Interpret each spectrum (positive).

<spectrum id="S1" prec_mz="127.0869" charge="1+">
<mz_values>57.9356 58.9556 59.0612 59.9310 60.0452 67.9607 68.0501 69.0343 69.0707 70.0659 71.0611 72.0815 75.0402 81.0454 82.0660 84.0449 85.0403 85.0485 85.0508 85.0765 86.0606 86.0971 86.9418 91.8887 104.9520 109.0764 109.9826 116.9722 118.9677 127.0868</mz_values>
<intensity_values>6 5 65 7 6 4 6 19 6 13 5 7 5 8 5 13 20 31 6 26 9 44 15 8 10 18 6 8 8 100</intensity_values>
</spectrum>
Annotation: C6H11N2O+; most likely C6H10N2O as [M+H]+. No structure assigned. RT = 8.2 min

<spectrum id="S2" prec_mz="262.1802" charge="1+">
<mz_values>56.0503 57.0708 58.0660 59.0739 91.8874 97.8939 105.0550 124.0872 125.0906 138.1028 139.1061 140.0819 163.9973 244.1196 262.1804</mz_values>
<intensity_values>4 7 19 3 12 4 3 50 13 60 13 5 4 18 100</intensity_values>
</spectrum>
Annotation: Ion formula C16H24NO2+; adduct and structure open. This scan alone may not settle the call. RT = 8.2 min

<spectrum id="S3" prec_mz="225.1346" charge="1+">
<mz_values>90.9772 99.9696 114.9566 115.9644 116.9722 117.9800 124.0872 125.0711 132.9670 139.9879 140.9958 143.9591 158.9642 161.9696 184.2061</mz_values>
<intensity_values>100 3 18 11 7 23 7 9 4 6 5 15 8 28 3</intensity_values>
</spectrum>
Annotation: Best ion formula, uncertain: C10H17N4O2+. Another ion of the same compound would help confirm this. Much of the strong signal is not assigned to this ion. RT = 8.2 min

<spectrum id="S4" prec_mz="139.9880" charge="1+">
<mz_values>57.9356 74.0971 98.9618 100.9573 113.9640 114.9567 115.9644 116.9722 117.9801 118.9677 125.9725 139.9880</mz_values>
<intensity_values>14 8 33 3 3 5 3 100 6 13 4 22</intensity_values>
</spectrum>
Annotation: Reads as inorganic or metal-containing ion. RT = 8.3 min

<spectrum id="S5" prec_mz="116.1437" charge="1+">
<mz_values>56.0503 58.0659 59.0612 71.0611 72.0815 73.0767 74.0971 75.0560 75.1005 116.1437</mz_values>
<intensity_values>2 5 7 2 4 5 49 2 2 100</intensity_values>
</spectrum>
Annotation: C7H18N+; most likely C7H17N as [M+H]+. No structure assigned. Class: Organonitrogen compounds. RT = 8.2 min

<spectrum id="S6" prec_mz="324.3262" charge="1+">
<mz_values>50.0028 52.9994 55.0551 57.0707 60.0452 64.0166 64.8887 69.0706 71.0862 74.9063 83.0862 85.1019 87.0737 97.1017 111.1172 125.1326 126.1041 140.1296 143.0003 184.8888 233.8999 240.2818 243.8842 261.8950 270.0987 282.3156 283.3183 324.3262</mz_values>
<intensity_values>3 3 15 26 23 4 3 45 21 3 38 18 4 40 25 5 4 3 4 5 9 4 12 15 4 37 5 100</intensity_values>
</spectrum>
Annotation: Best ion formula, uncertain: C21H42NO+. RT = 8.3 min.
Chance of each structure for C21H41NO [M+H]+: CCCCCCCCC=CCCCCCCCCCNC(C)=O (in silico): 11%; other: 89%

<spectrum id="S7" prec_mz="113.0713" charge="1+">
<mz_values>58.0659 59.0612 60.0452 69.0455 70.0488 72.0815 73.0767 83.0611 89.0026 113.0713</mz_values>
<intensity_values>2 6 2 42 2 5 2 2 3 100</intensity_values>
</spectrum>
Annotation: Tentatively OCCn1ccnc1 (C5H8N2O, [M+H]+). RT = 8.2 min.
Chance of each structure for C5H8N2O [M+H]+: OCCn1ccnc1: 56%; other: 44%

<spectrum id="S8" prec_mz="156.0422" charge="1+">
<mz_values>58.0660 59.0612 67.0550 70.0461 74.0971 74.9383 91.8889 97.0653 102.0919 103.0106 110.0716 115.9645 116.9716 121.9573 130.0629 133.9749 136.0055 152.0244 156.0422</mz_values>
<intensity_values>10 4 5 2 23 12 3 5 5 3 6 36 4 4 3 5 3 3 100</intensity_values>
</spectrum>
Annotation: Reads as inorganic or metal-containing ion. This scan alone may not settle the call. RT = 8.3 min

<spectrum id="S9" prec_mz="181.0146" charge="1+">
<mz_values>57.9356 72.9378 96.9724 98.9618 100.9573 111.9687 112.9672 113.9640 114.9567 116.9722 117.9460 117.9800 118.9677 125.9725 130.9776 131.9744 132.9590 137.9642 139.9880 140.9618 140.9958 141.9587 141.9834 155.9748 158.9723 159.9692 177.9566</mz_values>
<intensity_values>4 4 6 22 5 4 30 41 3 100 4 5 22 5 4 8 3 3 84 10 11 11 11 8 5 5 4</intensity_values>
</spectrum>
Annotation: Reads as inorganic or metal-containing ion. RT = 8.3 min

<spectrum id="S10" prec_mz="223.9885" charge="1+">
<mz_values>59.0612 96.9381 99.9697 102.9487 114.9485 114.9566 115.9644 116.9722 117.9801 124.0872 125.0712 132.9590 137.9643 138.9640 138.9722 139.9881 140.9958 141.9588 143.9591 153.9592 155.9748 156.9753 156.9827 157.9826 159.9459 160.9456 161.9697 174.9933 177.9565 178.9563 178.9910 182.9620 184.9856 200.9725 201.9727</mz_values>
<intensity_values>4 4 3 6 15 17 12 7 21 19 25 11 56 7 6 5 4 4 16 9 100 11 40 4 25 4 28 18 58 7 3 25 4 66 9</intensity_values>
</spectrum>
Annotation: Reads as inorganic or metal-containing ion. RT = 8.3 min

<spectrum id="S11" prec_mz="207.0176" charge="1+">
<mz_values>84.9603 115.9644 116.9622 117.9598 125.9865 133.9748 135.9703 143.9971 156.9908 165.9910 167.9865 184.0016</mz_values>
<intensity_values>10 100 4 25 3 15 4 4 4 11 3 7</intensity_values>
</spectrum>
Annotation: Reads as inorganic or metal-containing ion. RT = 8.3 min

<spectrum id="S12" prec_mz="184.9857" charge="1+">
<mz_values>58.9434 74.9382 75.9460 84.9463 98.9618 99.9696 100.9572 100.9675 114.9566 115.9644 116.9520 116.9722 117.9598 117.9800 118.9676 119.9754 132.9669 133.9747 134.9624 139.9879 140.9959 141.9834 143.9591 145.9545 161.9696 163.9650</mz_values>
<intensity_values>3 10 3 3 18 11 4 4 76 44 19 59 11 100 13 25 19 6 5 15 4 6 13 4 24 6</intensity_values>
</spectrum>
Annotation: Reads as inorganic or metal-containing ion. RT = 8.3 min

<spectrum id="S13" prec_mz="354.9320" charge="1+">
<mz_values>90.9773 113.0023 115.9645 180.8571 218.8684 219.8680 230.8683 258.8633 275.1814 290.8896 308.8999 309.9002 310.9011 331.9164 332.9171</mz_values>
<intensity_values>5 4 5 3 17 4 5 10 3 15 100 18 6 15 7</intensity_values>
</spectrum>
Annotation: Reads as inorganic or metal-containing ion. RT = 8.3 min

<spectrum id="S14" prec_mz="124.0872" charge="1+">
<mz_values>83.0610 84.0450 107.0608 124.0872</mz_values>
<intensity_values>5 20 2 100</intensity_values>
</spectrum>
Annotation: C6H10N3+; most likely C6H9N3 as [M+H]+. No structure assigned. RT = 8.3 min

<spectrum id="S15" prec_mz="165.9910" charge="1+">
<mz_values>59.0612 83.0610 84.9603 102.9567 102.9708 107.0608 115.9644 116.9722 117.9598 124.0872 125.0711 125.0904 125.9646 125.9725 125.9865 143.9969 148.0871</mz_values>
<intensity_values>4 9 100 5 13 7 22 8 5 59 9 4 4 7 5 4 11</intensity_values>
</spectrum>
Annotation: Reads as inorganic or metal-containing ion. This scan alone may not settle the call. RT = 8.3 min

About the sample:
Species: Homo sapiens
Acquired on: Q Exactive
Study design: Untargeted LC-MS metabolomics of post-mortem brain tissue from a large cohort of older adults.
Sample: material: brain tissue
Study: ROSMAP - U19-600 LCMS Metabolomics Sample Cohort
